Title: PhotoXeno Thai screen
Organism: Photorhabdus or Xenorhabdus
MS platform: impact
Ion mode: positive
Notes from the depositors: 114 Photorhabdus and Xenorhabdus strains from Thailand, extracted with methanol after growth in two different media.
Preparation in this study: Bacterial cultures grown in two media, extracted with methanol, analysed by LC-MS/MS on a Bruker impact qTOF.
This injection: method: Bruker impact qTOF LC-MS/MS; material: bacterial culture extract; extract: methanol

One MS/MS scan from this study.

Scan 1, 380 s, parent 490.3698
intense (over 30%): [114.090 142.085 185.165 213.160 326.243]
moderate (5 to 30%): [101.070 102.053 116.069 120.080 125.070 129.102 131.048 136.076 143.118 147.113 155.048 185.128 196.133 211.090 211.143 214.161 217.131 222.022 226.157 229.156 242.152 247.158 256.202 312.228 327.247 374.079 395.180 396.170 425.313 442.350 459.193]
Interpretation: Fragments with one fitting formula: 116.069 C5H10NO2+, 102.053 C4H8NO2+, 101.070 C4H9N2O+.
